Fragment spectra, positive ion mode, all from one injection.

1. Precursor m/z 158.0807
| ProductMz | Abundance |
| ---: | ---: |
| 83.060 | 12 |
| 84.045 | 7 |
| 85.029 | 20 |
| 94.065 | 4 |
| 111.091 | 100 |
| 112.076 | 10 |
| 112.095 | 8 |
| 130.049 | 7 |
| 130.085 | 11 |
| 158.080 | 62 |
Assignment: Precursor loses CO to 130.085. Main product ions: 130.085 C6H12NO2+, 130.049 C5H8NO3+, 94.065 C6H8N+, 85.029 C4H5O2+. The ion is C7H12NO3+. Some main peaks are unassigned, so the spectrum may be mixed. tR 0.3 min.

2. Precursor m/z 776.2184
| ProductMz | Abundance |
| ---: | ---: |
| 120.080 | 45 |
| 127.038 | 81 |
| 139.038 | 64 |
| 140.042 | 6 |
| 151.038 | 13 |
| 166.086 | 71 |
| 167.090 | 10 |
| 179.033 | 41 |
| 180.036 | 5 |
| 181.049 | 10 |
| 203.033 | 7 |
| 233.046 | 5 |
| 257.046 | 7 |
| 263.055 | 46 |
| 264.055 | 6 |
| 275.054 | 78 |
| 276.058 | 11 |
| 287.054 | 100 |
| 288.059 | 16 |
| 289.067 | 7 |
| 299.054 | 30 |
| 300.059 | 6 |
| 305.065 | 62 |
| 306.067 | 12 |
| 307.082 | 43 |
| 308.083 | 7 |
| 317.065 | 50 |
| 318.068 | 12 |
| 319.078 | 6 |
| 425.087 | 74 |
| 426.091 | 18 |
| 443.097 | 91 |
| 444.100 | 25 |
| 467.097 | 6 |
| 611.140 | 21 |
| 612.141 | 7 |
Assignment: Assigned ions: 443.097 C22H19O10+, 287.054 C15H11O6+, 275.054 C14H11O6+, 127.038 C6H7O3+. Tentative composition C39H38NO16+. (p = 0.54). tR 0.5 min.

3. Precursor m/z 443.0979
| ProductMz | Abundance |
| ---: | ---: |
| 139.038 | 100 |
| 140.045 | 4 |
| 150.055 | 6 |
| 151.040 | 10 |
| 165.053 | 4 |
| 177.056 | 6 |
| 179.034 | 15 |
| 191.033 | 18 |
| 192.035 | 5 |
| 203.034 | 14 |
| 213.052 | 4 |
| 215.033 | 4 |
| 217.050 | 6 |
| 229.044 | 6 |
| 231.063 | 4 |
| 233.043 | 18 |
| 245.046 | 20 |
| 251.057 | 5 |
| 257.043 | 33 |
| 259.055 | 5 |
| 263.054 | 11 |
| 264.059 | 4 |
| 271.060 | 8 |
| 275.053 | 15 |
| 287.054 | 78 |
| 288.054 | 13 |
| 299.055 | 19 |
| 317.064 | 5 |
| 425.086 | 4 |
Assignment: Ion C22H19O10+, likely [M+H]+ of C22H18O10; structure open. Class: Flavonoids. (p = 0.84). tR 0.8 min.
Candidates for C22H18O10 [M+H]+, with the chance of each: O=C(c1cc(O)c(O)c(O)c1)C1(c2cc(O)cc(O)c2)Oc2cc(O)cc(O)c2CC1O: 0.04 | O=C(O)c1ccc(O)c(O)c1C1Cc2c(O)cc(O)cc2OC1c1cc(O)c(O)c(O)c1: 0.03 | O=C1C=C2OC(C(=O)c3cc(O)c(O)c(O)c3)(c3cc(O)c(O)c(O)c3)CCC2=C(O)C1: 0.03 | other: 0.90

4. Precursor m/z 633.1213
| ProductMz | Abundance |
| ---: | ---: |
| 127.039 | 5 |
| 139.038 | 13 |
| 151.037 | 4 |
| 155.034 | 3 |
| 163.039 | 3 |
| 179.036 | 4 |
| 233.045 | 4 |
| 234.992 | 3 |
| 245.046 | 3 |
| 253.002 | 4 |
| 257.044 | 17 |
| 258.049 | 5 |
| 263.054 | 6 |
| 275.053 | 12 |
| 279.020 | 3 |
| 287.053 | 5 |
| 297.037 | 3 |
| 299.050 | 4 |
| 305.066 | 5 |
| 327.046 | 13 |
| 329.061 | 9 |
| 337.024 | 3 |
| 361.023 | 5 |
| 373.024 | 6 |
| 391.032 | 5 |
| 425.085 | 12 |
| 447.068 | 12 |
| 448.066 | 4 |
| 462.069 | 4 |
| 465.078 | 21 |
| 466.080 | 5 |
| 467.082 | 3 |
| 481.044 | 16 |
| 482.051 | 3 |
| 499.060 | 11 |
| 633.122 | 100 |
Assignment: Tentative composition C27H30KO15+. (p = 0.69). tR 0.8 min.

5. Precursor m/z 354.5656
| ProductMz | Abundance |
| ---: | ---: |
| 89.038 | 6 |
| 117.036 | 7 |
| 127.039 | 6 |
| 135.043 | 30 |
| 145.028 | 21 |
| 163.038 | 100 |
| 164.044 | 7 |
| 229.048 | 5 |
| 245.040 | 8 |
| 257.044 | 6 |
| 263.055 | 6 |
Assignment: By mass alone: 127.039 C6H7O3+, 89.038 C7H5+. Formula: undetermined. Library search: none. tR 0.8 min.

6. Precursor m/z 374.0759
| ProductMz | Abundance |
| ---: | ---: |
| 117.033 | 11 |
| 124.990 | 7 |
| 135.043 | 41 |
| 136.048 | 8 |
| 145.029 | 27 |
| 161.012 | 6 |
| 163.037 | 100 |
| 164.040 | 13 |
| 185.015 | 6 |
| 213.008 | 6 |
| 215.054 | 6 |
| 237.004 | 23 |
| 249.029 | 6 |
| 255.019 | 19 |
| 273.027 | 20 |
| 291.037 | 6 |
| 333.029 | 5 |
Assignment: Formula: undetermined. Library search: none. tR 2.3 min.

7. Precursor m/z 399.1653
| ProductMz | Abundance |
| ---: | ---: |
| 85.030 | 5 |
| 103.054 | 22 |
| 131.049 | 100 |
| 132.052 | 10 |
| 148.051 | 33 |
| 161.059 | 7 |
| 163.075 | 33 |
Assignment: Peaks explained: 163.075 C10H11O2+, 131.049 C9H7O+. Tentatively COc1cc(C=CCO)ccc1OC(CO)COC1OC(CO)C(O)C(O)C1O or a related isomer (C19H28O10, [M+H-H2O]+). (p = 0.50). tR 2.9 min.
Candidates for C19H28O10 [M+H-H2O]+, with the chance of each: COc1cc(C=CCO)ccc1OC(CO)COC1OC(CO)C(O)C(O)C1O: 0.14 | COc1cc(C=CCOC(CO)COC2OC(CO)C(O)C(O)C2O)ccc1O: 0.04 | other: 0.82

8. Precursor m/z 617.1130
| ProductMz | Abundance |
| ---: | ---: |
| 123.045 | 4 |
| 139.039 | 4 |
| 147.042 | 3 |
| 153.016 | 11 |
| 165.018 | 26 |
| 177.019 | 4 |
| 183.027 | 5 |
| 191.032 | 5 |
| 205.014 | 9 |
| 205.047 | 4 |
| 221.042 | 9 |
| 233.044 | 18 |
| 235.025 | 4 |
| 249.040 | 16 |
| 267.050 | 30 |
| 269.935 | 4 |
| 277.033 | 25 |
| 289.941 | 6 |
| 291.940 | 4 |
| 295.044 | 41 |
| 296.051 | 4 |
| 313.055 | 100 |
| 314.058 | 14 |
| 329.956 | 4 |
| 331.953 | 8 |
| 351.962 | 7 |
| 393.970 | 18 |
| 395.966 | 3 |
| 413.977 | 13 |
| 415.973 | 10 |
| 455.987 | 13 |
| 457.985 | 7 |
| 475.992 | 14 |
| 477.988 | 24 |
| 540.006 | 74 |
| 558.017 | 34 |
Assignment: Ion C28H25O16+, likely [M+H]+ of C28H24O16; structure open. tR 3.0 min.

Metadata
Organism: Camellia sinensis
Instrument: maXis
Study design: Untargeted LC-MS/MS metabolomics of commercial tea products (green, black, white, oolong, pu'er, matcha), comparing tea brewed in hot water for different times with ethanol-extracted dry tea leaves. Designed as a food metabolomics class project.
This injection: brand: Lipton; treatment: no brewing (dry leaves); extract: ethanol-water (19:1); method: C18 RP-UHPLC, maXis Impact HD, ESI positive; material: dry tea leaves; strain: Green tea
Dataset: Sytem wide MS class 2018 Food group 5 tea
